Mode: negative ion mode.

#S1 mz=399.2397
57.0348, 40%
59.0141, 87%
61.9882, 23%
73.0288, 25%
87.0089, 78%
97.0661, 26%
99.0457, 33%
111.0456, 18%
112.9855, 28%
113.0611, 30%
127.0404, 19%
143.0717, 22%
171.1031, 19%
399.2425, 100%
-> Ranked ion formulas (unconfirmed): C21H35O7- (81% of fragment height). Under C21H35O7-: fragments: 171.1031 C9H15O3-, 143.0717 C7H11O3-, 127.0404 C6H7O3-, 113.0611 C6H9O2-, 111.0456 C6H7O2-, 99.0457 C5H7O2-, 97.0661 C6H9O-, 87.0089 C3H3O3-, 73.0288 C3H5O2-, 59.0141 C2H3O2-, 57.0348 C3H5O-. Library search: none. The spectrum may be mixed. Retention 1.8 min. Energy setting: 28.

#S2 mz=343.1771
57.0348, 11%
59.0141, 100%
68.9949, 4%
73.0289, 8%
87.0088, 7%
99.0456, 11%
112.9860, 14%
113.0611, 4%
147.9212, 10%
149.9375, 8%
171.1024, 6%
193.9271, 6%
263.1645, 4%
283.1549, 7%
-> Tentative composition C17H27O7-. Another ion of the same compound would help confirm this. Estimated probability 0.57. The spectrum may be mixed. Retention 1.9 min. Energy setting: 28.
Assigned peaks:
- m/z 57.0348 C3H5O-
- m/z 59.0141 C2H3O2-
- m/z 73.0289 C3H5O2-
- m/z 87.0088 C3H3O3-
- m/z 99.0456 C5H7O2-
- m/z 113.0611 C6H9O2-
- m/z 171.1024 C9H15O3-
- m/z 283.1549 C15H23O5-

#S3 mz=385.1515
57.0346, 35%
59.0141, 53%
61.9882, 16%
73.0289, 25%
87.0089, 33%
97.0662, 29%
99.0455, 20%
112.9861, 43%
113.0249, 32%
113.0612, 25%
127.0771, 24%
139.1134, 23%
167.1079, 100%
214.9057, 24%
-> By mass alone: 139.1134 C9H15O-, 127.0771 C7H11O2-, 113.0612 C6H9O2-, 113.0249 C5H5O3-, 99.0455 C5H7O2-, 97.0662 C6H9O-, 87.0089 C3H3O3-, 59.0141 C2H3O2-, 57.0346 C3H5O-. Possible markers: 113.0249 (hexuronic acid or hexose fragment). No confident formula. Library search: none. The spectrum may be mixed. Retention 1.9 min. Energy setting: 28.

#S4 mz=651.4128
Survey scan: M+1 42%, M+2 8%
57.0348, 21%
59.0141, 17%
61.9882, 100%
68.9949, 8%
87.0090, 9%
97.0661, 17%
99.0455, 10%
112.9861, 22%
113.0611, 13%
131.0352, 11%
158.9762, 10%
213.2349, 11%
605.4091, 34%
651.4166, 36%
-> Tentative composition C36H59O10-. This spectrum alone may not be enough to confirm it. Retention 1.9 min. Energy setting: 28.

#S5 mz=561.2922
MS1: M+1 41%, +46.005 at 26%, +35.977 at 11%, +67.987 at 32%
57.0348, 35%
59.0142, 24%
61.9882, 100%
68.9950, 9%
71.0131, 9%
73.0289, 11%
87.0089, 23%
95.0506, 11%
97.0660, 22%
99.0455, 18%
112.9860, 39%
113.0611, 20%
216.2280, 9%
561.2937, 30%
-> By mass alone: 113.0611 C6H9O2-, 99.0455 C5H7O2-, 97.0660 C6H9O-, 95.0506 C6H7O-, 87.0089 C3H3O3-, 59.0142 C2H3O2-, 57.0348 C3H5O-. No confident formula. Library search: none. Retention 1.9 min. Energy setting: 28.

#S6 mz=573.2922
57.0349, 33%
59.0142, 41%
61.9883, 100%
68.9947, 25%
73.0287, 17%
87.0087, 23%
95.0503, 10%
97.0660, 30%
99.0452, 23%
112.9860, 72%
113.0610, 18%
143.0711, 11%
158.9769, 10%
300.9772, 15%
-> Tentative composition C28H45O12-. Another ion of the same compound would help confirm this. The spectrum may be mixed. Retention 1.9 min. Energy setting: 28.

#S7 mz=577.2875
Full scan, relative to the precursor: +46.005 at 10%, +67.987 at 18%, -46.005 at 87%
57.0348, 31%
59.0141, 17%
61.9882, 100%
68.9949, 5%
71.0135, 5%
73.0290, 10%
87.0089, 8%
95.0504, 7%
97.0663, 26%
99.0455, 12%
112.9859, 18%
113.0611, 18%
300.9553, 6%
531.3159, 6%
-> Tentative composition C27H45O13-. Another ion of the same compound would help confirm this. Much of the strong signal is not assigned to this ion. Retention 1.9 min. Energy setting: 28.

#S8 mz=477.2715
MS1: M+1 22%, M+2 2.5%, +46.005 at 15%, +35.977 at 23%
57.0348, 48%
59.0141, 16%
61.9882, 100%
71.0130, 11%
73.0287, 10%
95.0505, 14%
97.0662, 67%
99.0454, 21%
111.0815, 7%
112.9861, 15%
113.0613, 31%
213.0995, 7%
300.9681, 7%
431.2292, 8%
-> By mass alone: 113.0613 C6H9O2-, 111.0815 C7H11O-, 99.0454 C5H7O2-, 97.0662 C6H9O-, 95.0505 C6H7O-, 59.0141 C2H3O2-, 57.0348 C3H5O-. No confident formula. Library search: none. Retention 1.9 min. Energy setting: 28.

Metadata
Species: Mus musculus
Instrument: Thermo Q Exactive HF hybrid Orbitrap
Preparation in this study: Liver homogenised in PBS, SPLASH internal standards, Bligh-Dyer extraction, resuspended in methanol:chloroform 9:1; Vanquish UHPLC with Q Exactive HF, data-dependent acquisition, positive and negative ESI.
Medium: standard chow diet
Material: liver
Data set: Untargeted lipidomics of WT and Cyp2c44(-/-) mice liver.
